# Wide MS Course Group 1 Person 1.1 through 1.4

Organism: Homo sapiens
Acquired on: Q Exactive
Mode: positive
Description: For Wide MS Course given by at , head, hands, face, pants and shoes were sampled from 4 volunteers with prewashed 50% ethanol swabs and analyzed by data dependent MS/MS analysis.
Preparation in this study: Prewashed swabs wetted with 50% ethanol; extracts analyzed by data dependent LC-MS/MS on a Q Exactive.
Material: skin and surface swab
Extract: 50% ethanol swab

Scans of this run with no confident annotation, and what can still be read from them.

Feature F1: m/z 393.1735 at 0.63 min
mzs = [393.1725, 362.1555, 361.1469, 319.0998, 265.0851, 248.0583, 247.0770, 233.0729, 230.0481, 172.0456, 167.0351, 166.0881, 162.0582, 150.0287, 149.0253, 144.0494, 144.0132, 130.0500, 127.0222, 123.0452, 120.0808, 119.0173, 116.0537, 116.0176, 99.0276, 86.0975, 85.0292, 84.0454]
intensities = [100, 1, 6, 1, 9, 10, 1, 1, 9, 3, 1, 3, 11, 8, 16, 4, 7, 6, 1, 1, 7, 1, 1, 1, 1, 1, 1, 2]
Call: Precursor loses CH4O to 361.1469. Fragments with one fitting formula: 130.0500 C5H8NO3+, 120.0808 C8H10N+, 85.0292 C4H5O2+. Often a marker: 120.0808 (phenylalanine immonium); isomers are possible. No confident formula. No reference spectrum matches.

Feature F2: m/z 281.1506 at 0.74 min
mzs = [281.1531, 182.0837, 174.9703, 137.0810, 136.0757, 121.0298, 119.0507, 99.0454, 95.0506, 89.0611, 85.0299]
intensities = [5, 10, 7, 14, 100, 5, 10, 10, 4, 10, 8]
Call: Tentative composition C14H21N2O4+.
Peak assignments: 281.1531 precursor; 136.0757 C8H10NO+

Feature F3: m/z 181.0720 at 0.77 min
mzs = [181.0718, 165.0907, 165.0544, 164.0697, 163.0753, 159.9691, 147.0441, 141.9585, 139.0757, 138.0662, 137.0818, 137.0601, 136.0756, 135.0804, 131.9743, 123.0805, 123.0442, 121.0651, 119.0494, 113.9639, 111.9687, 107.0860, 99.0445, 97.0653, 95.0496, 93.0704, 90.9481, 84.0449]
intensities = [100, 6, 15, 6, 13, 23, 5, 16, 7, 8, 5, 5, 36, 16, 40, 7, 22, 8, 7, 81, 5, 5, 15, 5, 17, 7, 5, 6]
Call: Tentative composition C7H9N4O2+.

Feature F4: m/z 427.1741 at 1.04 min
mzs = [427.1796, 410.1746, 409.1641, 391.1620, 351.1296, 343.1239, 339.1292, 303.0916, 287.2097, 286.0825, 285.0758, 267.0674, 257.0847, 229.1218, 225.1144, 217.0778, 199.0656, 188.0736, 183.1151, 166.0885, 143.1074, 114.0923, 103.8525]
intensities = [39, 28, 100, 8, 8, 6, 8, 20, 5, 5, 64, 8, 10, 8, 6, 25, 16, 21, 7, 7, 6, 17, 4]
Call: Precursor loses H2O to 409.1641. Fragments with one fitting formula: 143.1074 C8H15O2+. No confident formula. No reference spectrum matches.

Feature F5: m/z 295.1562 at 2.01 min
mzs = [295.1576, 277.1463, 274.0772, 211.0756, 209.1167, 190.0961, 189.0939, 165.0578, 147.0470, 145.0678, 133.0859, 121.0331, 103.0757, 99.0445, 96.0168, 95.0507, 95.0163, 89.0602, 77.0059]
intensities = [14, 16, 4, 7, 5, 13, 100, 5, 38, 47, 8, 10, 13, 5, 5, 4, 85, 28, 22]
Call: Precursor loses H2O to 277.1463. Candidate ion formulas, none certain: C13H27O5S+ (score 0.74, explains 78%). If right, neutral C13H26O5S, [M+H]+. Assuming C13H27O5S+: main product ions: 277.1463 C13H25O4S+, 209.1167 C12H17O3+, 189.0939 C9H17O2S+, 165.0578 C6H13O3S+, 147.0470 C6H11O2S+, 145.0678 C7H13OS+, 133.0859 C6H13O3+, 103.0757 C5H11O2+, 99.0445 C5H7O2+, 95.0163 C2H7O2S+, 89.0602 C4H9O2+, 77.0059 C2H5OS+. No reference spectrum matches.

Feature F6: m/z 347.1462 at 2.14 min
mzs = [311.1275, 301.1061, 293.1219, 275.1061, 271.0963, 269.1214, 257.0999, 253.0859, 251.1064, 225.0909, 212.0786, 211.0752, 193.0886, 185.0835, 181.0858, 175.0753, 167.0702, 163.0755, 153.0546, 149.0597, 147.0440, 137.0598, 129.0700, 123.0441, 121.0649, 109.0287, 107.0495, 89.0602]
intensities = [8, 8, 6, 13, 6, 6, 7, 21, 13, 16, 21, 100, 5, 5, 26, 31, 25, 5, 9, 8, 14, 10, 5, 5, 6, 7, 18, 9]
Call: Fragments with one fitting formula: 153.0546 C8H9O3+, 123.0441 C7H7O2+, 121.0649 C8H9O+, 109.0287 C6H5O2+, 107.0495 C7H7O+, 89.0602 C4H9O2+. No confident formula. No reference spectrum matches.

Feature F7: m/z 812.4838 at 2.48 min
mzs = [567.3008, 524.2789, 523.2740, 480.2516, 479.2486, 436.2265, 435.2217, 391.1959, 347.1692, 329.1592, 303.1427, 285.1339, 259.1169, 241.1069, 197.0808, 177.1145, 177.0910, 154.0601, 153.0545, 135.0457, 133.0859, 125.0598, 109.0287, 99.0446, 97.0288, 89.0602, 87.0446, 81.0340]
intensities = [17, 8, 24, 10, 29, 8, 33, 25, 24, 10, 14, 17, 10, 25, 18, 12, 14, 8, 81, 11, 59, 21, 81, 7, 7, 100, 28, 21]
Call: Fragments with one fitting formula: 133.0859 C6H13O3+, 125.0598 C7H9O2+, 109.0287 C6H5O2+, 99.0446 C5H7O2+, 97.0288 C5H5O2+, 89.0602 C4H9O2+, 87.0446 C4H7O2+, 81.0340 C5H5O+. Often a marker: 133.0859 (polyethylene glycol unit), 89.0602 (polyethylene glycol unit); isomers are possible. No confident formula. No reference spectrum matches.

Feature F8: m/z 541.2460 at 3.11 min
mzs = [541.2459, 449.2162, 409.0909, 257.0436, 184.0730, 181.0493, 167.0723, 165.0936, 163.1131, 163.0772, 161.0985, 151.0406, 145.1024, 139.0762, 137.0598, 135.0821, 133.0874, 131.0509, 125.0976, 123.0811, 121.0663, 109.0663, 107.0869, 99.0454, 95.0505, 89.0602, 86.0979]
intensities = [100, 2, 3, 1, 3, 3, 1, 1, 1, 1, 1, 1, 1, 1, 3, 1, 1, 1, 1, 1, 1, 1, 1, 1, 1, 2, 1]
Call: Fragments with one fitting formula: 139.0762 C8H11O2+, 123.0811 C8H11O+, 89.0602 C4H9O2+. Often a marker: 89.0602 (polyethylene glycol unit); isomers are possible. No confident formula. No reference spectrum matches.

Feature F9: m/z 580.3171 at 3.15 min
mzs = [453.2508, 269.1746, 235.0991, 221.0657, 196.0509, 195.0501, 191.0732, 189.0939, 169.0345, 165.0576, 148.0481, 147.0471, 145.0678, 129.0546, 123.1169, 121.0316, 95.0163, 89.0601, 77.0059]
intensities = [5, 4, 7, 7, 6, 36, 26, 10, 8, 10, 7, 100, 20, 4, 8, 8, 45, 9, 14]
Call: Fragments with one fitting formula: 123.1169 C9H15+, 89.0601 C4H9O2+. No confident formula. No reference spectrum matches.

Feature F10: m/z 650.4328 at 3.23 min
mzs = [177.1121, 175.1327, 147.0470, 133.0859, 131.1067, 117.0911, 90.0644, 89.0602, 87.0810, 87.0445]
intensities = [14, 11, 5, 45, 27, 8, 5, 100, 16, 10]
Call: Likely formula C29H60O14 ([M+NH4]+, ion C29H64NO14+).
Possible structures for C29H60O14 [M+NH4]+ (probability): CCCOCCOCCOCCOCCOCCOCCOCCOCCOCCOCCOCCOCCOCCO (in silico) (9%); CC(C)OCCOCCOCCOCCOCCOCCOCCOCCOCCOCCOCCOCCOCCO (in silico) (6%); not listed (85%)
Peak assignments: 177.1121 C8H17O4+; 175.1327 C9H19O3+; 133.0859 C6H13O3+; 131.1067 C7H15O2+; 117.0911 C6H13O2+; 89.0602 C4H9O2+; 87.0810 C5H11O+; 87.0445 C4H7O2+

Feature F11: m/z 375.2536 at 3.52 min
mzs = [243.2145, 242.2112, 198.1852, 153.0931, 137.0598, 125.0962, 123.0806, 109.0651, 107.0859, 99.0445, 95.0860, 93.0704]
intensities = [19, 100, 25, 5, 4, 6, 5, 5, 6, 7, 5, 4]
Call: Fragments with one fitting formula: 125.0962 C8H13O+, 107.0859 C8H11+, 99.0445 C5H7O2+. No confident formula. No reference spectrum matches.

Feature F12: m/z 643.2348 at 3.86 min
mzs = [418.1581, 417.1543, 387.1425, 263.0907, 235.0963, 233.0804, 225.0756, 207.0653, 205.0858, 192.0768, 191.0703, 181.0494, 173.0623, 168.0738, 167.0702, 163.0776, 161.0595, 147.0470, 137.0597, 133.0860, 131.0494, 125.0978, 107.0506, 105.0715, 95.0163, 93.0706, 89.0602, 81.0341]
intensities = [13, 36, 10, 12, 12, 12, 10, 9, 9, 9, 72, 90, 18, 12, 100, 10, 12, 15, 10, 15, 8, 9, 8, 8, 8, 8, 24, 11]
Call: Likely formula C33H38O13 ([M+H]+, ion C33H39O13+). Class: Furanoid lignans.
Peak assignments: 417.1543 C22H25O8+; 263.0907 C14H15O5+; 235.0963 C13H15O4+; 233.0804 C13H13O4+; 225.0756 C11H13O5+; 207.0653 C11H11O4+; 205.0858 C12H13O3+; 191.0703 C11H11O3+; 181.0494 C9H9O4+; 167.0702 C9H11O3+; 161.0595 C10H9O2+; 137.0597 C8H9O2+; 133.0860 C6H13O3+; 131.0494 C9H7O+; 93.0706 C7H9+; 89.0602 C4H9O2+; 81.0341 C5H5O+

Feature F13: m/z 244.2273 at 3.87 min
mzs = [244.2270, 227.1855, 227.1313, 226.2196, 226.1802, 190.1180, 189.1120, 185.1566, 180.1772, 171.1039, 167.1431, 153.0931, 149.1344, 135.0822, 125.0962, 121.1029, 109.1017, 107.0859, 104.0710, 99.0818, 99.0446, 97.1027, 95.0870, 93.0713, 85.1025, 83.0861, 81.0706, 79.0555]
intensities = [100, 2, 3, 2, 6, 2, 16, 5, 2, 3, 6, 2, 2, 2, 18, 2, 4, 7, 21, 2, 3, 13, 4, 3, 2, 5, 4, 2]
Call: Ion formula C14H30NO2+; adduct and structure open. This scan alone may not settle the call.
Peak assignments: 244.2270 precursor; 167.1431 C11H19O+ (C3H11NO lost); 125.0962 C8H13O+; 109.1017 C8H13+; 107.0859 C8H11+; 104.0710 C4H10NO2+; 99.0446 C5H7O2+; 83.0861 C6H11+; 81.0706 C6H9+

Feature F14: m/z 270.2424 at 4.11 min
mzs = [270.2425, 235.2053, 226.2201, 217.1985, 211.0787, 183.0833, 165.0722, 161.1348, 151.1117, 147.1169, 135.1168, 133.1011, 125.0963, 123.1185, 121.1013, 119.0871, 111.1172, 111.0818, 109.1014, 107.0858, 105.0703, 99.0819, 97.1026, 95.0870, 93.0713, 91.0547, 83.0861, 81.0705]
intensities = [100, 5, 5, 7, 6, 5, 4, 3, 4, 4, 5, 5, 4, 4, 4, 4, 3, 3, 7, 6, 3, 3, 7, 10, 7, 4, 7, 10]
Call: Tentative composition C16H32NO2+. This ion alone may not settle the call.

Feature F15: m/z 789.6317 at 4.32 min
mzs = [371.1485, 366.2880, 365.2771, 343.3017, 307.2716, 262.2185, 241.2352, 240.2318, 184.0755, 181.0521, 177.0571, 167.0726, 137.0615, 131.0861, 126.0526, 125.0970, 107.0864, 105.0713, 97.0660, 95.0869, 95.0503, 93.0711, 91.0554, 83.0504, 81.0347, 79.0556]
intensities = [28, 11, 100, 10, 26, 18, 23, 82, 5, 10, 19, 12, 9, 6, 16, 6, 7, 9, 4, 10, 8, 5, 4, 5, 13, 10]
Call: Fragments with one fitting formula: 131.0861 C10H11+, 125.0970 C8H13O+, 107.0864 C8H11+. No confident formula. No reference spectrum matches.
